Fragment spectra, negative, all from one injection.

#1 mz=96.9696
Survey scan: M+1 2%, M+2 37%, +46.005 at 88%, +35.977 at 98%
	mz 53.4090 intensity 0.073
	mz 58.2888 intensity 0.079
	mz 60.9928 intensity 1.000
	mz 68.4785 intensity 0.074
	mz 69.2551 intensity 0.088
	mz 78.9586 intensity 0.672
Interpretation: Likely formula CH3ClO3 ([M-H]-, ion CH2ClO3-). A better scan would help confirm this. Observed at 15.7 min. Energy setting: 35.
Peak formulas, by exact mass: 60.9928 = CHO3- loss of HCl | 78.9586 = CClO2- loss of H2O
Ranked candidates: chloromethanetriol, OC(O)(O)Cl as [M-H]-: 23% | Carbonic acid, O=C(O)O as [M+Cl]-: 6% | none of these: 71%

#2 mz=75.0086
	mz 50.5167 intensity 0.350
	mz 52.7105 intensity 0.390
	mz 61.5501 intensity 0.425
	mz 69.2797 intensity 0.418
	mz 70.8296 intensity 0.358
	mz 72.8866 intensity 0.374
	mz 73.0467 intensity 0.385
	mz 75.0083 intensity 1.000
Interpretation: The ion is C2H3O3-. Some main peaks are unassigned, so the spectrum may be mixed. Observed at 15.9 min. Energy setting: 35.

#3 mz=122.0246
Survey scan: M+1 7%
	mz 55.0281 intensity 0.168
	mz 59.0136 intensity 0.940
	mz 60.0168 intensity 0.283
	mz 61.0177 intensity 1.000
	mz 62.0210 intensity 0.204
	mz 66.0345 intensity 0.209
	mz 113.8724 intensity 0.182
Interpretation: Likely formula C6H5NO2 ([M-H]-, ion C6H4NO2-). Observed at 15.8 min. Energy setting: 35.

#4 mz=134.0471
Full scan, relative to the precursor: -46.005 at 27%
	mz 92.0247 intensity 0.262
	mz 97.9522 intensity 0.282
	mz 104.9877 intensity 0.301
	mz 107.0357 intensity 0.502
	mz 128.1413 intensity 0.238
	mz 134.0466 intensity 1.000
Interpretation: The ion is C5H4N5-. Observed at 15.7 min. Energy setting: 35.

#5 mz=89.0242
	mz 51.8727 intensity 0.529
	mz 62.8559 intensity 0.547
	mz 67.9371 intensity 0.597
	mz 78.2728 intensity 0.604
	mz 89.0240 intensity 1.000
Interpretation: The ion is C3H5O3-. May be an in-source fragment. Some main peaks are unassigned, so the spectrum may be mixed. Observed at 15.8 min. Energy setting: 35.

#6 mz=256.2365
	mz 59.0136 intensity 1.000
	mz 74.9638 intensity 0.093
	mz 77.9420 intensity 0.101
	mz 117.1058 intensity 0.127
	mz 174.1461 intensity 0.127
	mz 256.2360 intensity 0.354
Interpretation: Likely formula C16H32O2 ([M-H]-, ion C16H31O2-). What was isolated is the M+1 isotope of that ion. Observed at 15.8 min. Energy setting: 35.

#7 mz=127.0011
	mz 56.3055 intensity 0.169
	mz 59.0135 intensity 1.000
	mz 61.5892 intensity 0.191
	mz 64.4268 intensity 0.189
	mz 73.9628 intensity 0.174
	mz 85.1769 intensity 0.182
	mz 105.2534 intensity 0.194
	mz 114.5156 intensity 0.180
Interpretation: Tentative composition C3H4NaO4-. This ion alone may not settle the call. Some main peaks are unassigned, so the spectrum may be mixed. Observed at 15.8 min. Energy setting: 35.

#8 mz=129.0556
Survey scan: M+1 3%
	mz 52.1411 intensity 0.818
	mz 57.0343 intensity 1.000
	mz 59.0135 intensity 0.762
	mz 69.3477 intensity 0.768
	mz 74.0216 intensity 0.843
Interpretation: The ion is C6H9O3-. Some main peaks are unassigned, so the spectrum may be mixed. Observed at 15.8 min. Energy setting: 35.

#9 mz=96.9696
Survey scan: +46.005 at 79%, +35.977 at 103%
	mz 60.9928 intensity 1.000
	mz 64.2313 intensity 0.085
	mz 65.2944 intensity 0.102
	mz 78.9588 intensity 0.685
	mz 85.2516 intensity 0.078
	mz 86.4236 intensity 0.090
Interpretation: Likely formula CH3ClO3 ([M-H]-, ion CH2ClO3-). A better scan would help confirm this. Observed at 15.6 min. Energy setting: 35.
Peak formulas, by exact mass: 60.9928 = CHO3- loss of HCl | 78.9588 = CClO2- loss of H2O
Ranked candidates: chloromethanetriol, OC(O)(O)Cl as [M-H]-: 23% | Carbonic acid, O=C(O)O as [M+Cl]-: 6% | none of these: 71%

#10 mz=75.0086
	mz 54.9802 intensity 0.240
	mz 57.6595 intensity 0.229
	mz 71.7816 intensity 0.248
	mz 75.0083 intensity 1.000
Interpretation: The ion is C2H3O3-. A better scan would help confirm this. Observed at 15.7 min. Energy setting: 35.

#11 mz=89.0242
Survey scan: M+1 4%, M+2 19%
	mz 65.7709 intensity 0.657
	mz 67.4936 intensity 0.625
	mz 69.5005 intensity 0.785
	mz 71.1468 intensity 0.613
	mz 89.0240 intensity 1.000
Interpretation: The ion is C3H5O3-. May be an in-source fragment. Some main peaks are unassigned, so the spectrum may be mixed. Observed at 15.7 min. Energy setting: 35.

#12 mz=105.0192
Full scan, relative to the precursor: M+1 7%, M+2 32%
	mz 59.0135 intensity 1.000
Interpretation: The ion is C3H5O4-. A better scan would help confirm this. Observed at 15.8 min. Energy setting: 35.
Peak formulas, by exact mass: 59.0135 = C2H3O2- loss of CH2O2

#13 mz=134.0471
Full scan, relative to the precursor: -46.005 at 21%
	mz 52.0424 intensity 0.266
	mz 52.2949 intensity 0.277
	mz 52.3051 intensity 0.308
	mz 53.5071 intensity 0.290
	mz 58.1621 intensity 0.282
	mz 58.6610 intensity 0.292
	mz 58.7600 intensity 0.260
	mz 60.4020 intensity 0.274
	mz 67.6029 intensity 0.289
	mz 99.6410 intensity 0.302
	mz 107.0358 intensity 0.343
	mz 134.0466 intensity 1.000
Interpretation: The ion is C5H4N5-. A better scan would help confirm this. Some main peaks are unassigned, so the spectrum may be mixed. Observed at 15.8 min. Energy setting: 35.

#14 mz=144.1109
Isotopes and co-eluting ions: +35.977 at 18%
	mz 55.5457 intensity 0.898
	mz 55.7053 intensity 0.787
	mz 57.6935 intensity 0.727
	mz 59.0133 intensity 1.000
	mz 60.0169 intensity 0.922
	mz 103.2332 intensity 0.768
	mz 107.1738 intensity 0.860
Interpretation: Tentative composition C8H15O2-. What was isolated is the M+1 isotope of that ion. Observed at 15.9 min. Energy setting: 35.

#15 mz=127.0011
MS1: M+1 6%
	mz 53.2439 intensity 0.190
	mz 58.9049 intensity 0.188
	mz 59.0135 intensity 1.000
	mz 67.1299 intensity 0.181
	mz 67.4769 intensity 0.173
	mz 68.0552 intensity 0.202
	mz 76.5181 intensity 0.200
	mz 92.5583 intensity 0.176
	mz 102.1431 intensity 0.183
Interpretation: Tentative composition C3H4NaO4-. This ion alone may not settle the call. Some main peaks are unassigned, so the spectrum may be mixed. Observed at 15.7 min. Energy setting: 35.

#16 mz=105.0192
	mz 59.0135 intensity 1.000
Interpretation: The ion is C3H5O4-. A better scan would help confirm this. Observed at 15.7 min. Energy setting: 35.
Peak formulas, by exact mass: 59.0135 = C2H3O2- loss of CH2O2

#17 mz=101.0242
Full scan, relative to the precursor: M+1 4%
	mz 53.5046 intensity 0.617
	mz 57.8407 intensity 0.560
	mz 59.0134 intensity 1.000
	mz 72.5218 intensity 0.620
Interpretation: The ion is C4H5O3-. A better scan would help confirm this. Some main peaks are unassigned, so the spectrum may be mixed. Observed at 15.7 min. Energy setting: 35.

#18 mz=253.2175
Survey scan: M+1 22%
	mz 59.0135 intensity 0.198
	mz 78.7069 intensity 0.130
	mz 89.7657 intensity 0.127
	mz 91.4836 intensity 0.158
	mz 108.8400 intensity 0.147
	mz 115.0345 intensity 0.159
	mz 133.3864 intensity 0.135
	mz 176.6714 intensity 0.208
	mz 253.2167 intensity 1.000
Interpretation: Tentative composition C16H29O2-. A better scan would help confirm this. Observed at 15.8 min. Energy setting: 35.

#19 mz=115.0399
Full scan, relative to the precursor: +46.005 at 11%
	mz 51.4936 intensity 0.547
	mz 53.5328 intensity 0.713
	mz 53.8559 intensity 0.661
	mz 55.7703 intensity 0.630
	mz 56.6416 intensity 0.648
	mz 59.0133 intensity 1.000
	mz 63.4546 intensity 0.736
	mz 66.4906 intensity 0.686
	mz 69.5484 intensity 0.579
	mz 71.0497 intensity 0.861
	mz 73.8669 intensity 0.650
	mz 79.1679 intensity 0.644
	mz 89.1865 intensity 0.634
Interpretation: The ion is C5H7O3-. Some main peaks are unassigned, so the spectrum may be mixed. Observed at 15.8 min. Energy setting: 35.

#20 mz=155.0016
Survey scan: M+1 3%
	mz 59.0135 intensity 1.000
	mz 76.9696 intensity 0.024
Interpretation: Tentative composition C3H7O5S-. The call may need more than this one scan. Observed at 15.6 min. Energy setting: 35.
Peak formulas, by exact mass: 59.0135 = C2H3O2- loss of CH4O3S
Ranked candidates for C3H8O5S [M-H]-: LLQ, O=S(=O)(O)CC(O)CO: 45% | 2,2-dihydroxypropane-1-sulfonic acid, CC(O)(O)CS(=O)(=O)O: 3% | none of these: 52%

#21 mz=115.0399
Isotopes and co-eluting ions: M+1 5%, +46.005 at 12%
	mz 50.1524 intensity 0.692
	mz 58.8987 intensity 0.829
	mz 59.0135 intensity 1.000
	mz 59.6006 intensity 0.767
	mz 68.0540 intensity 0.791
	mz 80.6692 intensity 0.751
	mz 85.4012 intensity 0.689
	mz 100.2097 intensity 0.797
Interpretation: The ion is C5H7O3-. A better scan would help confirm this. Some main peaks are unassigned, so the spectrum may be mixed. Observed at 15.7 min. Energy setting: 35.

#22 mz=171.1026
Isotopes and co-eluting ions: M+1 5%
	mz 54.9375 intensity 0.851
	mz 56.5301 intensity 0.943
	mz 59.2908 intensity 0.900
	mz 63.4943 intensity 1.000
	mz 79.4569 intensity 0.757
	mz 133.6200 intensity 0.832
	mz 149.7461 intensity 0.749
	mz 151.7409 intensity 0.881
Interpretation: Tentative composition C9H15O3-. A better scan would help confirm this. Some main peaks are unassigned, so the spectrum may be mixed. Observed at 15.9 min. Energy setting: 35.

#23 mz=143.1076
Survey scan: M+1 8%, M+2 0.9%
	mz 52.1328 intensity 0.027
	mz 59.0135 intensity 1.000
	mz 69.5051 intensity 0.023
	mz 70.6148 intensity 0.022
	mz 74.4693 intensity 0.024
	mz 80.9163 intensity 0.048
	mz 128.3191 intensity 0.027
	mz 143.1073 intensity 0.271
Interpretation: Likely formula C8H16O2 ([M-H]-, ion C8H15O2-). Observed at 15.7 min. Energy setting: 35.
Peak formulas, by exact mass: 59.0135 = C2H3O2- loss of C6H12 | 143.1073 = precursor
Ranked candidates for C8H16O2 [M-H]-: octanoate, CCCCCCCC(=O)O: 27% | Hexyl acetate, CCCCCCOC(C)=O: 6% | none of these: 67%

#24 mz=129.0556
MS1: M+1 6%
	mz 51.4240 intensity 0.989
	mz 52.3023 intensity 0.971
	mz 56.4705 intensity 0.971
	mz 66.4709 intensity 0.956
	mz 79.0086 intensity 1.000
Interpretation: Tentative composition C6H9O3-. A better scan would help confirm this. Some main peaks are unassigned, so the spectrum may be mixed. Observed at 15.7 min. Energy setting: 35.

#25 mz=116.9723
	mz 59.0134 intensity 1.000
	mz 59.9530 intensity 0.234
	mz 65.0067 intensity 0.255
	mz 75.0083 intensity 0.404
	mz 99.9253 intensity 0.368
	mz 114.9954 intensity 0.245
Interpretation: Formula: undetermined. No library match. Observed at 15.7 min. Energy setting: 35.

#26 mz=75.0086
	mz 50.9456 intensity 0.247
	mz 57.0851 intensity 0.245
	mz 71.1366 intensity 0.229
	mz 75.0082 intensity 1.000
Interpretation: The ion is C2H3O3-. A better scan would help confirm this. Observed at 15.8 min. Energy setting: 35.

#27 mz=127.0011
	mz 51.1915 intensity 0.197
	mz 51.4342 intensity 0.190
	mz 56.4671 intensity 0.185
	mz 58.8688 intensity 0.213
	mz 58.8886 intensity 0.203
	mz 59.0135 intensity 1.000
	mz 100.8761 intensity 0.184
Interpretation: Tentative composition C3H4NaO4-. This ion alone may not settle the call. Some main peaks are unassigned, so the spectrum may be mixed. Observed at 15.9 min. Energy setting: 35.

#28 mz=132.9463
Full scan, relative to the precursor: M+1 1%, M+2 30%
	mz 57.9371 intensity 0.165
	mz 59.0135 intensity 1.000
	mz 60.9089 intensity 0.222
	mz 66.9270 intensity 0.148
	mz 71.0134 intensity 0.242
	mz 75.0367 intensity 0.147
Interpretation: Formula: undetermined. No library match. Observed at 15.7 min. Energy setting: 35.

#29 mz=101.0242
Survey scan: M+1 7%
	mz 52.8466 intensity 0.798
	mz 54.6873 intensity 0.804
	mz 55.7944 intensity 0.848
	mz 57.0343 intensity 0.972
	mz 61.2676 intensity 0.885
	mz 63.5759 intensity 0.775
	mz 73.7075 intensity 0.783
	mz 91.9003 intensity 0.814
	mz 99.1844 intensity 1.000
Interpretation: The ion is C4H5O3-. A better scan would help confirm this. Some main peaks are unassigned, so the spectrum may be mixed. Observed at 15.7 min. Energy setting: 35.

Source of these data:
Source: Vibrio cholerae
Acquired on: Thermo Fusion Orbitrap
Material: bacterial cells
Genotype: wild type
Strain: N16961 background
Method: hilic neg
Sample metadata: sample source: Bacterial origin
Title: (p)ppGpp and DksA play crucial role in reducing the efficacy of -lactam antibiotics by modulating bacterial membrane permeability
